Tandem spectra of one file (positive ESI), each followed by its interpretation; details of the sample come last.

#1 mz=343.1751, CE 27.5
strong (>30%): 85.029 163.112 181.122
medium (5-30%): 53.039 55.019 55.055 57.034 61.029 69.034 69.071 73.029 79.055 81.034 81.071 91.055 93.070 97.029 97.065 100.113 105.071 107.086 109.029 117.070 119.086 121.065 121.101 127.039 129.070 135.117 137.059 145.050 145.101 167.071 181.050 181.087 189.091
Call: Likely formula C17H26O7 ([M+H]+, ion C17H27O7+). (p = 0.73).
Candidates for C17H26O7 [M+H]+, with the chance of each: Jasmolone glucoside, CCC=CCC1=C(C)C(OC2OC(CO)C(O)C(O)C2O)CC1=O (0.13) | other (0.87)
Peak assignments: 181.122 = C11H17O2+ | 181.087 = C10H13O3+ | 181.050 = C9H9O4+ | 167.071 = C9H11O3+ | 163.112 = C11H15O+ | 145.101 = C11H13+ | 145.050 = C6H9O4+ | 137.059 = C8H9O2+ | 135.117 = C10H15+ | 129.070 = C10H9+ | 127.039 = C6H7O3+ | 121.101 = C9H13+ | 121.065 = C8H9O+ | 119.086 = C9H11+ | 117.070 = C9H9+ | 109.029 = C6H5O2+ | 107.086 = C8H11+ | 105.071 = C8H9+ | 97.065 = C6H9O+ | 97.029 = C5H5O2+ | 93.070 = C7H9+ | 91.055 = C7H7+ | 85.029 = C4H5O2+ | 81.071 = C6H9+ | 81.034 = C5H5O+ | 79.055 = C6H7+ | 73.029 = C3H5O2+ | 69.071 = C5H9+ | 69.034 = C4H5O+ | 61.029 = C2H5O2+ | 57.034 = C3H5O+ | 55.055 = C4H7+ | 55.019 = C3H3O+ | 53.039 = C4H5+

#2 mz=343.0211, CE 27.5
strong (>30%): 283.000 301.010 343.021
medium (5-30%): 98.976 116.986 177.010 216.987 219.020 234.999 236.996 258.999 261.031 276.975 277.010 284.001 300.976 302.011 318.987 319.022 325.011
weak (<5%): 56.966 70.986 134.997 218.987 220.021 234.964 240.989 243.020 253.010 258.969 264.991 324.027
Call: Reads as metal adduct ion. (p = 0.54).

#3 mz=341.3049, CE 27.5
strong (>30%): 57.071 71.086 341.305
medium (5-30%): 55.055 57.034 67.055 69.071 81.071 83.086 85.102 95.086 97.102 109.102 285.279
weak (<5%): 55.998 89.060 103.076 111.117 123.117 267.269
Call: Probably MG 18:0, C21H42O4, as [M+H-H2O]+. (p = 0.81).
Peak assignments: 341.305 = C21H41O3+ precursor | 285.279 = C18H37O2+ | 267.269 = C18H35O+ | 123.117 = C9H15+ | 109.102 = C8H13+ | 97.102 = C7H13+ | 95.086 = C7H11+ | 85.102 = C6H13+ | 83.086 = C6H11+ | 81.071 = C6H9+ | 71.086 = C5H11+ | 69.071 = C5H9+ | 67.055 = C5H7+ | 57.071 = C4H9+ | 57.034 = C3H5O+ | 55.055 = C4H7+

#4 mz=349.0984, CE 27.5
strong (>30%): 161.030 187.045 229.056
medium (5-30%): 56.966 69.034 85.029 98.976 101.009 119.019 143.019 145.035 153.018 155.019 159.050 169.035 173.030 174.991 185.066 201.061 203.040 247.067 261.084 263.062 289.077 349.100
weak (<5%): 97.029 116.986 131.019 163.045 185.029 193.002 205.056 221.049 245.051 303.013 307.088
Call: Precursor loses C6H10O4 to 203.040, C6H10O5 to 187.045, C6H12O6 to 169.035.

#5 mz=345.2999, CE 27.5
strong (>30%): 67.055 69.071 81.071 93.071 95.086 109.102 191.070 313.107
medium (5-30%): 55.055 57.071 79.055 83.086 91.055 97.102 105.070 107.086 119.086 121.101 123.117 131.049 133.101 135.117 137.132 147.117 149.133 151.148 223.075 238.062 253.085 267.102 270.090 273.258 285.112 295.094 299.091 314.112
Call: Best ion formula, uncertain: C20H41O4+. The call may need more than this one scan. (p = 0.74).
Peak assignments: 273.258 = C20H33+ | 151.148 = C11H19+ | 149.133 = C11H17+ | 147.117 = C11H15+ | 137.132 = C10H17+ | 135.117 = C10H15+ | 133.101 = C10H13+ | 123.117 = C9H15+ | 121.101 = C9H13+ | 119.086 = C9H11+ | 109.102 = C8H13+ | 107.086 = C8H11+ | 105.070 = C8H9+ | 97.102 = C7H13+ | 95.086 = C7H11+ | 93.071 = C7H9+ | 91.055 = C7H7+ | 83.086 = C6H11+ | 81.071 = C6H9+ | 79.055 = C6H7+ | 69.071 = C5H9+ | 67.055 = C5H7+ | 57.071 = C4H9+ | 55.055 = C4H7+

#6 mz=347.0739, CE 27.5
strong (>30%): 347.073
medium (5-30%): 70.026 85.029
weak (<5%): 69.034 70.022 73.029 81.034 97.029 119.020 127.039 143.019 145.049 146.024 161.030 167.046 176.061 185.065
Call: Low-mass fragments fit 127.039 C6H7O3+, 97.029 C5H5O2+, 81.034 C5H5O+, 73.029 C3H5O2+.

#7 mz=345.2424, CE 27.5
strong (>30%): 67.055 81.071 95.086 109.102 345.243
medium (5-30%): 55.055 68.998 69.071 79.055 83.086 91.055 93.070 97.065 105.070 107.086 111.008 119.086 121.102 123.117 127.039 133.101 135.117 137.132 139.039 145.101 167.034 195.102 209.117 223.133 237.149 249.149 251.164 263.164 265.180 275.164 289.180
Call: Likely formula C22H32O3 ([M+H]+, ion C22H33O3+). (p = 0.82).
Candidates for C22H32O3 [M+H]+, with the chance of each: CCC=CCC=CCC=CCCCCCCCc1cc(O)cc(=O)o1 (in silico) (0.14) | other (0.86)
Peak assignments: 345.243 = C22H33O3+ precursor | 289.180 = C18H25O3+ | 275.164 = C17H23O3+ | 265.180 = C16H25O3+ | 251.164 = C15H23O3+ | 249.149 = C15H21O3+ | 237.149 = C14H21O3+ | 223.133 = C13H19O3+ | 209.117 = C12H17O3+ | 195.102 = C11H15O3+ | 145.101 = C11H13+ | 139.039 = C7H7O3+ | 137.132 = C10H17+ | 135.117 = C10H15+ | 133.101 = C10H13+ | 127.039 = C6H7O3+ | 123.117 = C9H15+ | 121.102 = C9H13+ | 119.086 = C9H11+ | 111.008 = C5H3O3+ | 109.102 = C8H13+ | 107.086 = C8H11+ | 105.070 = C8H9+ | 97.065 = C6H9O+ | 95.086 = C7H11+ | 93.070 = C7H9+ | 91.055 = C7H7+ | 83.086 = C6H11+ | 81.071 = C6H9+ | 79.055 = C6H7+ | 69.071 = C5H9+ | 68.998 = C3HO2+ | 67.055 = C5H7+ | 55.055 = C4H7+

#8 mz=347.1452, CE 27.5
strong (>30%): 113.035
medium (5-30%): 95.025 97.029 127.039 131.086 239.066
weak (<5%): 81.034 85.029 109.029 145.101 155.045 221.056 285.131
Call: Candidate ion formulas, none certain: C14H23N2O8+ (67% of fragment height). The first would be C14H22N2O8 as [M+H]+. Assuming C14H23N2O8+: peaks explained: 131.086 C10H11+, 127.039 C6H7O3+, 113.035 C4H5N2O2+, 97.029 C5H5O2+, 95.025 C4H3N2O+, 85.029 C4H5O2+.

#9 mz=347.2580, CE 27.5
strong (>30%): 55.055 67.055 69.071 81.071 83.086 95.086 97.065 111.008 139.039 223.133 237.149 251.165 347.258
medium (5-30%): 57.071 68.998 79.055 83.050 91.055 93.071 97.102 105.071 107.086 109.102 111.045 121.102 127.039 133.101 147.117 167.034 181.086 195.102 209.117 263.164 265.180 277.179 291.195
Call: Likely formula C22H34O3 ([M+H]+, ion C22H35O3+). (p = 0.84).
Candidates for C22H34O3 [M+H]+, with the chance of each: CCCCCC=CCC=CCCCCCCCc1cc(O)cc(=O)o1 (in silico) (0.23) | other (0.77)
Peak assignments: 347.258 = C22H35O3+ precursor | 277.179 = C17H25O3+ | 265.180 = C16H25O3+ | 263.164 = C16H23O3+ | 251.165 = C15H23O3+ | 237.149 = C14H21O3+ | 223.133 = C13H19O3+ | 209.117 = C12H17O3+ | 195.102 = C11H15O3+ | 181.086 = C10H13O3+ | 147.117 = C11H15+ | 139.039 = C7H7O3+ | 133.101 = C10H13+ | 127.039 = C6H7O3+ | 121.102 = C9H13+ | 111.045 = C6H7O2+ | 111.008 = C5H3O3+ | 109.102 = C8H13+ | 107.086 = C8H11+ | 105.071 = C8H9+ | 97.102 = C7H13+ | 97.065 = C6H9O+ | 95.086 = C7H11+ | 93.071 = C7H9+ | 91.055 = C7H7+ | 83.086 = C6H11+ | 83.050 = C5H7O+ | 81.071 = C6H9+ | 79.055 = C6H7+ | 69.071 = C5H9+ | 68.998 = C3HO2+ | 67.055 = C5H7+ | 57.071 = C4H9+ | 55.055 = C4H7+

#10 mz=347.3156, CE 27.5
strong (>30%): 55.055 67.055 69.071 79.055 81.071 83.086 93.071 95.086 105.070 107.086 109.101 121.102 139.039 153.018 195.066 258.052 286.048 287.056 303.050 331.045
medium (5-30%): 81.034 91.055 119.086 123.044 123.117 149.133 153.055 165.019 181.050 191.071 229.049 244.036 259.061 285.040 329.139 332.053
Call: Low-mass fragments fit 139.039 C7H7O3+, 123.117 C9H15+, 123.044 C7H7O2+, 121.102 C9H13+, 119.086 C9H11+, 109.101 C8H13+, 107.086 C8H11+, 105.070 C8H9+, 95.086 C7H11+, 91.055 C7H7+, 79.055 C6H7+. Commonly read as 91.055 (benzyl or tropylium), though other structures fit.

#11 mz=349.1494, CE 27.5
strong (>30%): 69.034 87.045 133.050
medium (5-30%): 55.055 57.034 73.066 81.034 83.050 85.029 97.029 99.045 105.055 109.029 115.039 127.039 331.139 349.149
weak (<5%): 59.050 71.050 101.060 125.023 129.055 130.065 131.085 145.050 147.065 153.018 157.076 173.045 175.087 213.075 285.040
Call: Likely formula C15H24O9 ([M+H]+, ion C15H25O9+). (p = 0.80).
Peak assignments: 349.149 = C15H25O9+ precursor | 331.139 = C15H23O8+ | 147.065 = C6H11O4+ | 133.050 = C5H9O4+ | 131.085 = C10H11+ | 127.039 = C6H7O3+ | 115.039 = C5H7O3+ | 109.029 = C6H5O2+ | 105.055 = C4H9O3+ | 99.045 = C5H7O2+ | 97.029 = C5H5O2+ | 87.045 = C4H7O2+ | 85.029 = C4H5O2+ | 83.050 = C5H7O+ | 81.034 = C5H5O+ | 73.066 = C4H9O+ | 69.034 = C4H5O+ | 57.034 = C3H5O+ | 55.055 = C4H7+

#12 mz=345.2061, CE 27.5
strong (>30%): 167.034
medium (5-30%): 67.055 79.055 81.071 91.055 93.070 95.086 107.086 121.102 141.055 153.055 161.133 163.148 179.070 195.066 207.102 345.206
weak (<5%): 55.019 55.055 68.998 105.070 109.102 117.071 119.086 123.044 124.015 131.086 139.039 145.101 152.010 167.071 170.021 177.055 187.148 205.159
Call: Likely formula C21H28O4 ([M+H]+, ion C21H29O4+). (p = 0.81).
Peak assignments: 345.206 = C21H29O4+ precursor | 207.102 = C12H15O3+ | 195.066 = C10H11O4+ | 187.148 = C14H19+ | 179.070 = C10H11O3+ | 167.034 = C8H7O4+ | 163.148 = C12H19+ | 161.133 = C12H17+ | 153.055 = C8H9O3+ | 141.055 = C7H9O3+ | 121.102 = C9H13+ | 109.102 = C8H13+ | 107.086 = C8H11+ | 95.086 = C7H11+ | 93.070 = C7H9+ | 91.055 = C7H7+ | 81.071 = C6H9+ | 79.055 = C6H7+ | 67.055 = C5H7+

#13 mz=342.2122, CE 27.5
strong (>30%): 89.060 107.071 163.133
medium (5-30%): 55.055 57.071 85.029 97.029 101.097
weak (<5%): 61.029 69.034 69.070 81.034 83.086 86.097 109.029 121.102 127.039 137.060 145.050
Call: Likely CCCCOCCOCCOC1OC(CO)C(O)C(O)C1O or a close isomer (C14H28O8, [M+NH4]+). Likely class: Organooxygen compounds. (p = 0.73).
Candidates for C14H28O8 [M+NH4]+, with the chance of each: CCCCOCCOCCOC1OC(CO)C(O)C(O)C1O (0.73) | other (0.27)
Peak assignments: 163.133 = C8H19O3+ | 107.071 = C4H11O3+ | 101.097 = C6H13O+ | 97.029 = C5H5O2+ | 89.060 = C4H9O2+ | 85.029 = C4H5O2+ | 57.071 = C4H9+ | 55.055 = C4H7+

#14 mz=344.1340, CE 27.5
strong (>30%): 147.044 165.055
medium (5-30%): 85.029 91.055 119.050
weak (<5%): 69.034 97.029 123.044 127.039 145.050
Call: Tentatively Coumaroyl Hexoside, O=C(C=Cc1ccc(O)cc1)OC1OC(CO)C(O)C(O)C1O or a related isomer (C15H18O8, [M+NH4]+). Likely class: Cinnamic acids and derivatives. (p = 0.55).
Candidates for C15H18O8 [M+NH4]+, with the chance of each: Coumaroyl Hexoside, O=C(C=Cc1ccc(O)cc1)OC1OC(CO)C(O)C(O)C1O (0.55) | O=C(C=Cc1ccccc1O)OC1OC(CO)C(O)C(O)C1O (0.05) | O=C(C=Cc1ccc(O)cc1)OCC1OC(O)C(O)C(O)C1O (0.04) | O=C(O)C=Cc1ccc(OC2OC(CO)C(O)C(O)C2O)cc1 (0.04) | other (0.32)
Peak assignments: 165.055 = C9H9O3+ | 147.044 = C9H7O2+ | 119.050 = C8H7O+ | 91.055 = C7H7+ | 85.029 = C4H5O2+

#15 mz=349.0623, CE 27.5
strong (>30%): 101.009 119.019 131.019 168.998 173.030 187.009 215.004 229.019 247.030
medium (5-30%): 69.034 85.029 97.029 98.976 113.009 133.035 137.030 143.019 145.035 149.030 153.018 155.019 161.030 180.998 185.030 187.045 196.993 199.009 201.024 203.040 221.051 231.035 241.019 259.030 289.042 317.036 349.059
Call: Precursor loses C2H4O2 to 289.042, C6H10O5 to 187.009, C6H8O6 to 173.030, C6H12O6 to 168.998. Low-mass fragments fit 97.029 C5H5O2+.

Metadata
Species named by the depositors: Syzygium hancei
MS platform: Q Exactive
Project: Reference metabolome of Syzygium hancei, several tissues, redundant spectra removed
